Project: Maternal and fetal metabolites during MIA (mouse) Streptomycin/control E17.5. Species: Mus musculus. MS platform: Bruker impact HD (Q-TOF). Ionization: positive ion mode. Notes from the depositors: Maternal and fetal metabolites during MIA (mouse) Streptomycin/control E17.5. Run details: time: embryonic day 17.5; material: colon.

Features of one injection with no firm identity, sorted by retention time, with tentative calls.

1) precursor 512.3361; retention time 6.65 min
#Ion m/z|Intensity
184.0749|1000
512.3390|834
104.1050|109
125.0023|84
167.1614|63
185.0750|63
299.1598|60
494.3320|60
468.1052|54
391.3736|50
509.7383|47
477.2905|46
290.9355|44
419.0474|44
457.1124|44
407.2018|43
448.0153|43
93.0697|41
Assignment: Ion C24H51NO8P+, likely [M+H]+ of C24H50NO8P; structure open. Class: Glycerophospholipids. Confidence 0.79.

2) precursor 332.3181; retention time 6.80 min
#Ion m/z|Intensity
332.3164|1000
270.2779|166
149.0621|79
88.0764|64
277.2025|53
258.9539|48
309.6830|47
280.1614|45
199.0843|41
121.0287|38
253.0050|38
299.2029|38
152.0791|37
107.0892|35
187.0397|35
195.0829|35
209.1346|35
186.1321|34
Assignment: Ion formula probably C19H42NO3+. This scan alone may not settle the call.

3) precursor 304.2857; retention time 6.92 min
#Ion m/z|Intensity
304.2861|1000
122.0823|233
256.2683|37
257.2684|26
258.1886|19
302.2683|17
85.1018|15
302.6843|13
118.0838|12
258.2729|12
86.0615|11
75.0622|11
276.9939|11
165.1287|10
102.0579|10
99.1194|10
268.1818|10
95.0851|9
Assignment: Ion formula probably C17H38NO3+. Confidence 0.56.

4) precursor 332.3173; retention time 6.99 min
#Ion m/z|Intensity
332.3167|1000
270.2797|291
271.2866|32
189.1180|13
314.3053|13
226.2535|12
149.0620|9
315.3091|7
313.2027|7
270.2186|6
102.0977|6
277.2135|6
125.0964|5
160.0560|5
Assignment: The ion is C19H42NO3+. This scan alone may not settle the call. Confidence 0.90.

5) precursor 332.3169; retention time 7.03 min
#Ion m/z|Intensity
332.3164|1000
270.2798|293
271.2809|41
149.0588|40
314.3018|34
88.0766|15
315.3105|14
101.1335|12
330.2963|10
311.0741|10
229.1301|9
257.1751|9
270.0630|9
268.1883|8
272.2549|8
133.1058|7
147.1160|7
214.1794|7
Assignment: The ion is C19H42NO3+. This scan alone may not settle the call. Confidence 0.90.

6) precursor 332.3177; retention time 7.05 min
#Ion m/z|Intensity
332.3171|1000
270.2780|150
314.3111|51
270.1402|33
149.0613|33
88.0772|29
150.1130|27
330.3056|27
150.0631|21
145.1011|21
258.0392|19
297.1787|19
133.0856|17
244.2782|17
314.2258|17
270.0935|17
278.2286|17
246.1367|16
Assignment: Ion formula probably C19H42NO3+. This scan alone may not settle the call.

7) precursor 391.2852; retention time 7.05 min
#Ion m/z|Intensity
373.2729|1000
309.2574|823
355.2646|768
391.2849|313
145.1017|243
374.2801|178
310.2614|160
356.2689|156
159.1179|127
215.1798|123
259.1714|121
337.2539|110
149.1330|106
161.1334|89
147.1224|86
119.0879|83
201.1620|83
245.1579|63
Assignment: The ion is C24H39O4+. Class: Steroids and steroid derivatives. Confidence 1.00.

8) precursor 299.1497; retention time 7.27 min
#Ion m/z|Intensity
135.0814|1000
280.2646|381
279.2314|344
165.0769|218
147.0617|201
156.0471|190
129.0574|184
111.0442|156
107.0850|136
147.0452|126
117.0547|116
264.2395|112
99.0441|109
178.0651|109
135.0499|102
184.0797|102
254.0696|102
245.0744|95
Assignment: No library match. Formula: undetermined. Fragments with one fitting formula: 135.0814 C9H11O+, 117.0547 C5H9O3+.

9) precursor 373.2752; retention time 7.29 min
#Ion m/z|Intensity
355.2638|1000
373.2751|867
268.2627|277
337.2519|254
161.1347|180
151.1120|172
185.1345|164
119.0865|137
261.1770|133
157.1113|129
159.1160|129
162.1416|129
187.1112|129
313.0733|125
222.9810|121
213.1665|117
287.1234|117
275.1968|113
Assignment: The ion is C24H37O3+.

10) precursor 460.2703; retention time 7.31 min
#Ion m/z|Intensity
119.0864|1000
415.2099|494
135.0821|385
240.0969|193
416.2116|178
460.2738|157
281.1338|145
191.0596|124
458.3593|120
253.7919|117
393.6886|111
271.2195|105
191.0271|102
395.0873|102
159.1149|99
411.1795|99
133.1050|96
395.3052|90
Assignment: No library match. Formula: undetermined. Fragments with one fitting formula: 119.0864 C9H11+.

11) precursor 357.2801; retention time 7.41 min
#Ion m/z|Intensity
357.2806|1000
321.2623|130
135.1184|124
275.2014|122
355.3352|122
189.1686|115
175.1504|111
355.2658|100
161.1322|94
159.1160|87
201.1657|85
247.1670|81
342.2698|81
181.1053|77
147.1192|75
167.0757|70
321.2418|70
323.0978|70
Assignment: Ion formula probably C24H37O2+. This scan alone may not settle the call.

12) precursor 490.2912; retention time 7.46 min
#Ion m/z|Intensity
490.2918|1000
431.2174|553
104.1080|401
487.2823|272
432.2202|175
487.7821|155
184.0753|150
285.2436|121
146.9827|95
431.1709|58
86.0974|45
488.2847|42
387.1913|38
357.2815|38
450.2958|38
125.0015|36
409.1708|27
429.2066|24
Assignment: Tentatively the lipid LPC 14:0 (C22H46NO7P, [M+Na]+). Confidence 0.64.

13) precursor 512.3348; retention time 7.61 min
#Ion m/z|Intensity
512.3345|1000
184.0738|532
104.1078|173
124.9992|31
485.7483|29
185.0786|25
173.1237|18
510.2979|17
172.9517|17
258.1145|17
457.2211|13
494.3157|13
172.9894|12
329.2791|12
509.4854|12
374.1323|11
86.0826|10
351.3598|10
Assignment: Ion C24H51NO8P+, likely [M+H]+ of C24H50NO8P; structure open. This scan alone may not settle the call. Confidence 0.74.

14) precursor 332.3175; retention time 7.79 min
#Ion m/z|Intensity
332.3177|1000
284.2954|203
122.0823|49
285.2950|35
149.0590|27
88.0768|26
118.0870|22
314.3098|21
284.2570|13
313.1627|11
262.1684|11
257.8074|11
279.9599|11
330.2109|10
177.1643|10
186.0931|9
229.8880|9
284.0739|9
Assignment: Ion formula probably C19H42NO3+. This scan alone may not settle the call. Confidence 0.86.

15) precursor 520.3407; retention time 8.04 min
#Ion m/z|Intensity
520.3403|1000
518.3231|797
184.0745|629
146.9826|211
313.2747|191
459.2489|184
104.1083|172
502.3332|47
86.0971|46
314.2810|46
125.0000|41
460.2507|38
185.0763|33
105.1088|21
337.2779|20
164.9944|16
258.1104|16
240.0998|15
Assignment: The ion is C26H51NO7P+. This scan alone may not settle the call.

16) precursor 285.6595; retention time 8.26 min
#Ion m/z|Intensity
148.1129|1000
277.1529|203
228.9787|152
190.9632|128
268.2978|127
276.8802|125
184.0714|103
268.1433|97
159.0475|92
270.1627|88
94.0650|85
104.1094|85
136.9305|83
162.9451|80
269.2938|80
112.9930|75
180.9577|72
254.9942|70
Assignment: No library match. Formula: undetermined.

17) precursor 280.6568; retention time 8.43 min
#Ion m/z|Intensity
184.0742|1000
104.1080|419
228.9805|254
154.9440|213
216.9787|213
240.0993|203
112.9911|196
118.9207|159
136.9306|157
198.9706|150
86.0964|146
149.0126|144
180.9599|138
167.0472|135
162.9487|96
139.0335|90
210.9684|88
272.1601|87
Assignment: Likely inorganic or metal-containing ion. This scan alone may not settle the call. Confidence 0.66.

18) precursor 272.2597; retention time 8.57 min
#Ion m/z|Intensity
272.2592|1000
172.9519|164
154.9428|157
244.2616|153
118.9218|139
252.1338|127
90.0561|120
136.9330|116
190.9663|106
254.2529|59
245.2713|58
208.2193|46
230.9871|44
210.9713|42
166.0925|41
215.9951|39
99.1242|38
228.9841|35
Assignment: Ion formula probably C16H34NO2+.

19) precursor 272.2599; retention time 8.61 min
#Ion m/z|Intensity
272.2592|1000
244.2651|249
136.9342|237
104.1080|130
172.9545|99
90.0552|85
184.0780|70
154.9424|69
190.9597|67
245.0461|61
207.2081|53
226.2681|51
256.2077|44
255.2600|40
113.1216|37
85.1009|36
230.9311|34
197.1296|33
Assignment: The ion is C16H34NO2+. This scan alone may not settle the call.

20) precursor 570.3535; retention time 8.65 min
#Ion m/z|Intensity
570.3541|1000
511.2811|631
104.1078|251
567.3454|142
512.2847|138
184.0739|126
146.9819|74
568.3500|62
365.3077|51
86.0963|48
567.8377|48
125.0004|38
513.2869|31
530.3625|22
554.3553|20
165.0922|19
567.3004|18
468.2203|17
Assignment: Ion C28H54NNaO7P+, likely [M+Na]+ of C28H54NO7P; structure open. Class: Glycerophospholipids. Confidence 0.95.

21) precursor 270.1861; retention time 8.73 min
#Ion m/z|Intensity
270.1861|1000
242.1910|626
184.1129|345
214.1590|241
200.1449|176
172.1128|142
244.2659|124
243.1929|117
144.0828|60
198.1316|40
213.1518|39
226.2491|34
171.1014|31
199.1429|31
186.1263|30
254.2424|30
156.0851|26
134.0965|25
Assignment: Ion C18H24NO+, likely [M+H]+ of C18H23NO; structure open. Confidence 0.85.

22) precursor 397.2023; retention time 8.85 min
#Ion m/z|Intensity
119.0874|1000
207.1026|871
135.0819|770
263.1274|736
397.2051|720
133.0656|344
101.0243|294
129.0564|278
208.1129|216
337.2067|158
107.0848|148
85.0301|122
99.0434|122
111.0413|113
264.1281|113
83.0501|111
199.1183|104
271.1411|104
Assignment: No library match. Formula: undetermined. Fragments with one fitting formula: 101.0243 C4H5O3+, 83.0501 C5H7O+.

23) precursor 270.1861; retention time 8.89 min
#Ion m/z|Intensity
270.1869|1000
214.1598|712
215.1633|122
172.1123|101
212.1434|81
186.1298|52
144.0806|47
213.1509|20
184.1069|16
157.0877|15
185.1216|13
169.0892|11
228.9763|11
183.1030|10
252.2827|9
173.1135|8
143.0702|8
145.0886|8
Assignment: Ion C18H24NO+, likely [M+H]+ of C18H23NO; structure open. Confidence 0.89.

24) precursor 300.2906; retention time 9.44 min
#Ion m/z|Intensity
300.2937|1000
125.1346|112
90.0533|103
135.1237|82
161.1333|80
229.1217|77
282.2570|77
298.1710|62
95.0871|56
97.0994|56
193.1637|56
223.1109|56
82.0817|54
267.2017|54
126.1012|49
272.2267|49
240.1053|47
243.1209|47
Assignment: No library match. Formula: undetermined.

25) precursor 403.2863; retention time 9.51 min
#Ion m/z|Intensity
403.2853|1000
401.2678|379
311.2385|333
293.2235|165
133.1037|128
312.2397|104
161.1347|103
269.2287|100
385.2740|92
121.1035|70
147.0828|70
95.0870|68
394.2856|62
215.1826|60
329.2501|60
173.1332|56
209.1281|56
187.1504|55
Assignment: Ion formula probably C25H39O4+.
